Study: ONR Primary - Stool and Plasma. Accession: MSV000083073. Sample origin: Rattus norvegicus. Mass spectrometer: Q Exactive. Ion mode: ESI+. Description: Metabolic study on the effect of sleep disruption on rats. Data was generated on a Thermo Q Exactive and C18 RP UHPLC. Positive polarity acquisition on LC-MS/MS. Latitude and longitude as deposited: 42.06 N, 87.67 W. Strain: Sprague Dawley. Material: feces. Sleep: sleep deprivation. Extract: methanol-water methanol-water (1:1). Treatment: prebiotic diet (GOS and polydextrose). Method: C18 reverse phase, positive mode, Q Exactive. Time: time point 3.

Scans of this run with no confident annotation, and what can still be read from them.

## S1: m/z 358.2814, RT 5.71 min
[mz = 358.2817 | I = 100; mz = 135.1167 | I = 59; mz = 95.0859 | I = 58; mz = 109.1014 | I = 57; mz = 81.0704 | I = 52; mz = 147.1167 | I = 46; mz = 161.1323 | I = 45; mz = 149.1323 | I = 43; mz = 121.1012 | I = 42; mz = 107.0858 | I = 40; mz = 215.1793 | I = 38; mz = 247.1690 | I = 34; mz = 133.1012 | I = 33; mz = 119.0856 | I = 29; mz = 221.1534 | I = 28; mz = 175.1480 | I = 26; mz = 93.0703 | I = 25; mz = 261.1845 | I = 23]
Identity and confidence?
Small ions: 161.1323 C12H17+, 149.1323 C11H17+, 147.1167 C11H15+, 135.1167 C10H15+, 133.1012 C10H13+, 121.1012 C9H13+, 119.0856 C9H11+, 109.1014 C8H13+, 107.0858 C8H11+, 95.0859 C7H11+, 93.0703 C7H9+, 81.0704 C6H9+.

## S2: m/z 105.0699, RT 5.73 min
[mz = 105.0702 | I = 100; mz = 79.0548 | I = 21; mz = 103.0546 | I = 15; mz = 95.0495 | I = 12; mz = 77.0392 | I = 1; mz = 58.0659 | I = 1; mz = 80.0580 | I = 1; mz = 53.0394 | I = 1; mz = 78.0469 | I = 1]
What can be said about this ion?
Ion formula C8H9+; adduct and structure open.

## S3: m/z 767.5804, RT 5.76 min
[mz = 357.2785 | I = 100 | ion = C24H37O2+; mz = 339.2679 | I = 14 | ion = C24H35O+; mz = 358.2817 | I = 11; mz = 215.1793 | I = 10 | ion = C16H23+; mz = 135.1167 | I = 8 | ion = C10H15+; mz = 321.2576 | I = 7 | ion = C24H33+; mz = 195.1379 | I = 7 | ion = C12H19O2+; mz = 175.1480 | I = 7 | ion = C13H19+; mz = 149.1325 | I = 7 | ion = C11H17+; mz = 221.1539 | I = 7 | ion = C14H21O2+; mz = 161.1324 | I = 6 | ion = C12H17+; mz = 81.0704 | I = 6 | ion = C6H9+; mz = 147.1168 | I = 6 | ion = C11H15+; mz = 95.0859 | I = 6 | ion = C7H11+; mz = 243.2106 | I = 5 | ion = C18H27+; mz = 109.1014 | I = 5 | ion = C8H13+; mz = 107.0858 | I = 5 | ion = C8H11+; mz = 247.1692 | I = 5 | ion = C16H23O2+]
Which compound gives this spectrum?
Tentatively CC(CCC(=O)OC1CCC2(C)C(CCC3C2CC(O)C2(C)C(C(C)CCC(=O)O)CCC32)C1)C1CCC2C3CCC4CC(O)CCC4(C)C3CC(O)C12C or a related isomer (C48H78O7, [M+H]+). (p = 0.51)

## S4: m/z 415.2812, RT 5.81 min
[mz = 415.2807 | I = 100 | ion = C24H40NaO4+ (precursor); mz = 397.3110 | I = 6; mz = 119.0857 | I = 2 | ion = C9H11+; mz = 109.1013 | I = 2 | ion = C8H13+; mz = 95.0859 | I = 1 | ion = C7H11+; mz = 159.1167 | I = 1 | ion = C12H15+; mz = 379.2997 | I = 1; mz = 105.0700 | I = 1 | ion = C8H9+; mz = 175.1481 | I = 1 | ion = C13H19+; mz = 145.1012 | I = 1 | ion = C11H13+; mz = 107.0858 | I = 1 | ion = C8H11+; mz = 131.0867 | I = 1; mz = 187.1480 | I = 1 | ion = C14H19+; mz = 398.3129 | I = 1; mz = 135.1168 | I = 1 | ion = C10H15+; mz = 133.1018 | I = 1 | ion = C10H13+; mz = 93.0705 | I = 1 | ion = C7H9+; mz = 147.1169 | I = 1 | ion = C11H15+]
Annotation?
Ion formula C24H40NaO4+; adduct and structure open. This scan alone may not settle the call. (p = 0.95)

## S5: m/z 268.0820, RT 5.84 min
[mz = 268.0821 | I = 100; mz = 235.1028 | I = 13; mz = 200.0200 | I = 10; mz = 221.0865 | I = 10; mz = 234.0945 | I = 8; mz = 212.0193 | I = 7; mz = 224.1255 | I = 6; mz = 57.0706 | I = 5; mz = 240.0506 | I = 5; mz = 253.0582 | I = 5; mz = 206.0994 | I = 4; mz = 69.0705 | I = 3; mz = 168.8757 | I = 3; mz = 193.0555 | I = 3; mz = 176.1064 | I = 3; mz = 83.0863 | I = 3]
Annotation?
Ranked ion formulas (unconfirmed): C13H18NOS2+ (88% of fragment height). The first would be C13H17NOS2 as [M+H]+. Under C13H18NOS2+: fragments: 240.0506 C11H14NOS2+, 234.0945 C13H16NOS+, 212.0193 C9H10NOS2+, 206.0994 C12H16NS+, 200.0200 C8H10NOS2+, 176.1064 C11H14NO+, 83.0863 C6H11+, 69.0705 C5H9+, 57.0706 C4H9+. Neutral losses: C2H4 to 240.0506, H2S to 234.0945, C4H8 to 212.0193, C5H8 to 200.0200.

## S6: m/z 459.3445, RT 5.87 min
[mz = 459.3454 | I = 100 | ion = C29H47O4+ (precursor); mz = 441.3369 | I = 13 | ion = C29H45O3+ loss of H2O; mz = 149.0957 | I = 9 | ion = C10H13O+; mz = 95.0858 | I = 9 | ion = C7H11+; mz = 121.1009 | I = 7 | ion = C9H13+; mz = 109.1016 | I = 7 | ion = C8H13+; mz = 107.0857 | I = 7 | ion = C8H11+; mz = 147.1169 | I = 6 | ion = C11H15+; mz = 83.0862 | I = 6 | ion = C6H11+; mz = 191.0191 | I = 6; mz = 198.0893 | I = 5 | ion = C10H14O4+•; mz = 69.0706 | I = 5 | ion = C5H9+; mz = 81.0706 | I = 5 | ion = C6H9+; mz = 210.0460 | I = 5; mz = 272.9362 | I = 5]
What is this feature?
Best ion formula, uncertain: C29H47O4+. This scan alone may not settle the call. (p = 0.60)

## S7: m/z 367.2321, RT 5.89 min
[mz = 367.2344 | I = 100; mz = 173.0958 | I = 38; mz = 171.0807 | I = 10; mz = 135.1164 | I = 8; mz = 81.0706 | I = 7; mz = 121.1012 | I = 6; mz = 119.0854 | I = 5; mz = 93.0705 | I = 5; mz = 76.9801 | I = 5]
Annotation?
Ranked ion formulas (unconfirmed): C17H35O8+ (91% of fragment height). The first would be C17H34O8 as [M+H]+. Under C17H35O8+: peaks explained: 173.0958 C12H13O+, 171.0807 C12H11O+, 135.1164 C10H15+, 121.1012 C9H13+, 119.0854 C9H11+, 93.0705 C7H9+, 81.0706 C6H9+.

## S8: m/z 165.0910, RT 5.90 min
[mz = 165.0908 | I = 100 | ion = C10H13O2+ (precursor); mz = 137.0961 | I = 26 | ion = C9H13O+ loss of CO; mz = 109.1015 | I = 10 | ion = C8H13+ loss of C2O2; mz = 124.0869 | I = 8; mz = 115.9641 | I = 7; mz = 67.0548 | I = 6 | ion = C5H7+ loss of C5H6O2; mz = 119.0856 | I = 5 | ion = C9H11+ loss of CH2O2; mz = 147.0439 | I = 5; mz = 148.0864 | I = 5; mz = 83.0607 | I = 4; mz = 133.9746 | I = 4; mz = 72.9376 | I = 4; mz = 116.9722 | I = 3; mz = 95.0858 | I = 3 | ion = C7H11+ loss of C3H2O2; mz = 81.0703 | I = 2 | ion = C6H9+ loss of C4H4O2; mz = 122.0724 | I = 2; mz = 123.0807 | I = 2 | ion = C8H11O+ loss of C2H2O; mz = 100.0245 | I = 2]
Which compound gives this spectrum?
C10H13O2+; most likely C10H12O2 as [M+H]+. No structure assigned. (p = 0.78)

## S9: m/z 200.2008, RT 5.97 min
[mz = 200.2007 | I = 100 | ion = C12H26NO+ (precursor); mz = 88.0761 | I = 15 | ion = C4H10NO+ loss of C8H16; mz = 102.0916 | I = 11 | ion = C5H12NO+ loss of C7H14; mz = 57.0705 | I = 7 | ion = C4H9+ loss of C8H17NO; mz = 71.0860 | I = 3 | ion = C5H11+ loss of C7H15NO; mz = 116.1073 | I = 3 | ion = C6H14NO+ loss of C6H12; mz = 130.1229 | I = 2 | ion = C7H16NO+ loss of C5H10; mz = 74.0604 | I = 2 | ion = C3H8NO+ loss of C9H18]
Best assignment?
Likely Dodecanamide, CCCCCCCCCCCC(N)=O or a close isomer (C12H25NO, [M+H]+). Class: Fatty Acyls. (p = 0.80).
Chance of each structure for C12H25NO [M+H]+: Dodecanamide, CCCCCCCCCCCC(N)=O 80%; none of these 20%

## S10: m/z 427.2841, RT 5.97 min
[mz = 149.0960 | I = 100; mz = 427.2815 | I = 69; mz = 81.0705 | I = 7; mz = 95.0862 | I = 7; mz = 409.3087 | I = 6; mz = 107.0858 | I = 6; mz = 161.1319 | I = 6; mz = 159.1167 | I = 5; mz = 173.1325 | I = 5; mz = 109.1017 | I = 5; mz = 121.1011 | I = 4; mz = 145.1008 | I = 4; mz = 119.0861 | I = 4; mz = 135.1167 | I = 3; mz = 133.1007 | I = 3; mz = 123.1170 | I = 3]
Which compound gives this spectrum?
Ranked ion formulas (unconfirmed): C27H39O4+ (91% of fragment height). Under C27H39O4+: assigned ions: 173.1325 C13H17+, 161.1319 C12H17+, 159.1167 C12H15+, 149.0960 C10H13O+, 109.1017 C8H13+, 107.0858 C8H11+, 95.0862 C7H11+, 81.0705 C6H9+.

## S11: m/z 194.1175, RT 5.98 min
[mz = 194.1174 | I = 100 | ion = C11H16NO2+ (precursor); mz = 135.0440 | I = 61 | ion = C8H7O2+ loss of C3H9N; mz = 58.0658 | I = 16 | ion = C3H8N+ loss of C8H8O2; mz = 167.0699 | I = 3; mz = 107.0496 | I = 3 | ion = C7H7O+ loss of C4H9NO; mz = 95.0858 | I = 2; mz = 136.0473 | I = 2]
Best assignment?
[M]+ of C11H16NO2; best candidate, uncertain: (4-carboxyphenyl)methyl-trimethylazanium, C[N+](C)(C)Cc1ccc(C(=O)O)cc1. (p = 0.57).
Chance of each structure for C11H16NO2 [M]+: (4-carboxyphenyl)methyl-trimethylazanium, C[N+](C)(C)Cc1ccc(C(=O)O)cc1 57%; (3-carboxyphenyl)methyl-trimethylazanium, C[N+](C)(C)Cc1cccc(C(=O)O)c1 6%; none of these 37%

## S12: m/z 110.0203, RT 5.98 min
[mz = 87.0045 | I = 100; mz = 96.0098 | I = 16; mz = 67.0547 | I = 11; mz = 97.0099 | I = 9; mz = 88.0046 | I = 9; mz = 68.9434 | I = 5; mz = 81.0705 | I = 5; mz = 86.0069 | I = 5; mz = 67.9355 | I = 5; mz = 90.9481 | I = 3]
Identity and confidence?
Likely magnesium adduct ion: MgC2H4N3O+. This scan alone may not settle the call. (p = 0.90)

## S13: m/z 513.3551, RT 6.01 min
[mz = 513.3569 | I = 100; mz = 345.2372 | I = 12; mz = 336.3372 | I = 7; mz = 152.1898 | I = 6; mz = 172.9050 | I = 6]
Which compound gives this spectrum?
Best ion formula, uncertain: C30H50NaO5+.

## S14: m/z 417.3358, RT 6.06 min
[mz = 145.0607 | I = 100; mz = 399.3271 | I = 85 | ion = C27H43O2+ loss of H2O; mz = 417.3382 | I = 42 | ion = C27H45O3+ (precursor); mz = 106.0502 | I = 40; mz = 95.0860 | I = 30 | ion = C7H11+; mz = 312.2528 | I = 26; mz = 81.0703 | I = 25 | ion = C6H9+; mz = 69.0706 | I = 18 | ion = C5H9+; mz = 237.2208 | I = 17 | ion = C16H29O+ loss of C11H16O2; mz = 400.3294 | I = 16; mz = 381.3158 | I = 16 | ion = C27H41O+ loss of 2 H2O; mz = 175.1115 | I = 16 | ion = C12H15O+; mz = 399.2833 | I = 15; mz = 215.1428 | I = 15 | ion = C15H19O+; mz = 60.0451 | I = 14; mz = 123.1169 | I = 14 | ion = C9H15+; mz = 381.2744 | I = 13; mz = 159.0806 | I = 13 | ion = C11H11O+]
Annotation?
Ion formula C27H45O3+; adduct and structure open. (p = 0.92).
Chance of each structure for C27H44O3 [M+H]+: 3beta,26-dihydroxycholest-5-en-7-one, CC(CO)CCCC(C)C1CCC2C3C(=O)C=C4CC(O)CCC4(C)C3CCC12C 11%; 7-keto-25-hydroxycholesterol, CC(CCCC(C)(C)O)C1CCC2C3C(=O)C=C4CC(O)CCC4(C)C3CCC12C 5%; CC(CCC(C)(C)O)C1CCC2C3C(=O)C=C4CC(C)(O)CCC4(C)C3CCC12C 3%; none of these 81%

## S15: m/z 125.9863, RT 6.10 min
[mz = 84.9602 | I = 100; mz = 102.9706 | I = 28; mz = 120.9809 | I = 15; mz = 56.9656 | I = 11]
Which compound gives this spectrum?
Likely calcium adduct ion: CaC3H4NO2+. (p = 0.65)

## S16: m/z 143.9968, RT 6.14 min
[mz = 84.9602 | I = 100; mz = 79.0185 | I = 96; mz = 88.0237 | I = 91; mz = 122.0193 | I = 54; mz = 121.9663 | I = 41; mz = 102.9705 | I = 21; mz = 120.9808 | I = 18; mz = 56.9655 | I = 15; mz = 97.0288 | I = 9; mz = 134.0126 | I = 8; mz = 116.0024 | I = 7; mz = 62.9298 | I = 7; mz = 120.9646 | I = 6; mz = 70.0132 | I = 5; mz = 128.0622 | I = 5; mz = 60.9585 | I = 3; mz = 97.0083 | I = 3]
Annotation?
Small ions: 97.0288 C5H5O2+, 79.0185 C5H3O+.

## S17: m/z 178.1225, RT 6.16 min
[mz = 178.1224 | I = 100 | ion = C11H16NO+ (precursor); mz = 119.0494 | I = 55 | ion = C8H7O+ loss of C3H9N; mz = 58.0660 | I = 25 | ion = C3H8N+ loss of C8H8O; mz = 91.0546 | I = 16 | ion = C7H7+ loss of C4H9NO; mz = 121.1014 | I = 16 | ion = C9H13+ loss of C2H3NO; mz = 135.1171 | I = 11 | ion = C10H15+ loss of HNCO; mz = 155.9748 | I = 10; mz = 88.0221 | I = 9; mz = 172.9521 | I = 9; mz = 81.0703 | I = 8 | ion = C6H9+ loss of C5H7NO; mz = 119.0859 | I = 6 | ion = C9H11+ loss of C2H5NO; mz = 146.9610 | I = 6; mz = 128.9514 | I = 6; mz = 159.0798 | I = 5; mz = 93.0703 | I = 5 | ion = C7H9+ loss of C4H7NO; mz = 67.0551 | I = 4 | ion = C5H7+ loss of C6H9NO]
What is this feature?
C11H16NO+; most likely C11H16NO as [M]+. No structure assigned. (p = 0.85).
Chance of each structure for C11H16NO [M]+: (2-formylphenyl)methyl-trimethylazanium, C[N+](C)(C)Cc1ccccc1C=O 35%; trimethyl(phenacyl)azanium, C[N+](C)(C)CC(=O)c1ccccc1 14%; (3-formylphenyl)methyl-trimethylazanium, C[N+](C)(C)Cc1cccc(C=O)c1 12%; (4-formylphenyl)methyl-trimethylazanium, C[N+](C)(C)Cc1ccc(C=O)cc1 10%; none of these 29%

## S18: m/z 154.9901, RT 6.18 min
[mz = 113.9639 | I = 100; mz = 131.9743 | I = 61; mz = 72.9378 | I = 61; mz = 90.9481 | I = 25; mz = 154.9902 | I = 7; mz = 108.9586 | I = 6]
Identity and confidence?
Likely inorganic or metal-containing ion. (p = 0.80)

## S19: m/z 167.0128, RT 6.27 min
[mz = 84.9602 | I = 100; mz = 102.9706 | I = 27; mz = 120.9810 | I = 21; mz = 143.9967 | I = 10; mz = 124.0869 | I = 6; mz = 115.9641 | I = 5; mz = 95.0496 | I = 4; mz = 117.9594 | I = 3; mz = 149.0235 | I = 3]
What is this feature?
Likely inorganic or metal-containing ion. (p = 0.80)

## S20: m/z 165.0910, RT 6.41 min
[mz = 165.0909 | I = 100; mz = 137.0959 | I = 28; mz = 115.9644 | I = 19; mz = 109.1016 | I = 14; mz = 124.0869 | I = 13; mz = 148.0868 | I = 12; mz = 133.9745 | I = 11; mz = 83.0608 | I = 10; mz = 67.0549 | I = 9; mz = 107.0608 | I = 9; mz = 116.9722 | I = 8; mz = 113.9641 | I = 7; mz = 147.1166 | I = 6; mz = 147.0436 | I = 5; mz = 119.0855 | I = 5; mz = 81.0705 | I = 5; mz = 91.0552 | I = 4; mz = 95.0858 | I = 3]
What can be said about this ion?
Best ion formula, uncertain: C10H13O2+.

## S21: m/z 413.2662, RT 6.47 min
[mz = 413.2657 | I = 100 | ion = C24H38NaO4+ (precursor); mz = 107.0860 | I = 11 | ion = C8H11+; mz = 95.0858 | I = 11 | ion = C7H11+; mz = 147.1170 | I = 9 | ion = C11H15+; mz = 121.1014 | I = 9 | ion = C9H13+; mz = 395.3325 | I = 9; mz = 135.1171 | I = 8 | ion = C10H15+; mz = 187.0369 | I = 7 | ion = C9H8NaO3+; mz = 119.0861 | I = 7 | ion = C9H11+; mz = 93.0704 | I = 7 | ion = C7H9+; mz = 81.0702 | I = 6 | ion = C6H9+; mz = 215.1789 | I = 6 | ion = C16H23+ loss of C8H15NaO4; mz = 69.0707 | I = 5 | ion = C5H9+; mz = 109.1012 | I = 5 | ion = C8H13+; mz = 177.1632 | I = 5 | ion = C13H21+; mz = 370.8377 | I = 4; mz = 97.1017 | I = 4 | ion = C7H13+]
Identity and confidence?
C24H38NaO4+; most likely C24H38O4 as [M+Na]+. No structure assigned. (p = 0.79)

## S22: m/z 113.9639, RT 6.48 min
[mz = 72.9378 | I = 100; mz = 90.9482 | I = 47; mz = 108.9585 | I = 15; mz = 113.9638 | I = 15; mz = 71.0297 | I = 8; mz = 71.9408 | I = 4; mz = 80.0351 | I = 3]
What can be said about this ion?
Likely iron adduct ion: FeC2H4NO+. (p = 0.97)

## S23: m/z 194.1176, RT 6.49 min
[mz = 194.1174 | I = 100 | ion = C11H16NO2+ (precursor); mz = 135.0441 | I = 59 | ion = C8H7O2+ loss of C3H9N; mz = 58.0659 | I = 18 | ion = C3H8N+ loss of C8H8O2; mz = 107.0492 | I = 4 | ion = C7H7O+ loss of C4H9NO; mz = 175.1488 | I = 4; mz = 95.0859 | I = 4 | ion = C7H11+ loss of C4H5NO2; mz = 136.0474 | I = 4; mz = 167.0698 | I = 3; mz = 81.0704 | I = 3 | ion = C6H9+ loss of C5H7NO2; mz = 95.0495 | I = 2 | ion = C6H7O+ loss of C5H9NO; mz = 168.9644 | I = 2; mz = 112.1481 | I = 2; mz = 77.0729 | I = 2]
Annotation?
[M]+ of C11H16NO2; best candidate, uncertain: (4-carboxyphenyl)methyl-trimethylazanium, C[N+](C)(C)Cc1ccc(C(=O)O)cc1. (p = 0.56).
Chance of each structure for C11H16NO2 [M]+: (4-carboxyphenyl)methyl-trimethylazanium, C[N+](C)(C)Cc1ccc(C(=O)O)cc1 56%; (3-carboxyphenyl)methyl-trimethylazanium, C[N+](C)(C)Cc1cccc(C(=O)O)c1 6%; none of these 38%

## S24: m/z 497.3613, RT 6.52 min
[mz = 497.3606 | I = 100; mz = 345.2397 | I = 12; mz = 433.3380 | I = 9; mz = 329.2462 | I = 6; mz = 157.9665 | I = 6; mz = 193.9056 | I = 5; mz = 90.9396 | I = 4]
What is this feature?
Best ion formula, uncertain: C30H50NaO4+. This scan alone may not settle the call.

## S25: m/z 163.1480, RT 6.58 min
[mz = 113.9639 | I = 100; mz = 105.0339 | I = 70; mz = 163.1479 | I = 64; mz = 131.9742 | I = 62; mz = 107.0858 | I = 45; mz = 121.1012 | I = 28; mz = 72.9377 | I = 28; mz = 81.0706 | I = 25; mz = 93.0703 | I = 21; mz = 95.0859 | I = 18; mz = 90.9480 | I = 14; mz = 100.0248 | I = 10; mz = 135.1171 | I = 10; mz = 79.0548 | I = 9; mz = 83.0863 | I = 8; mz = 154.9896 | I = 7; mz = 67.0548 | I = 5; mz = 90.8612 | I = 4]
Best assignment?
Best ion formula, uncertain: C12H19+. Some main peaks are unassigned, so the spectrum may be mixed.
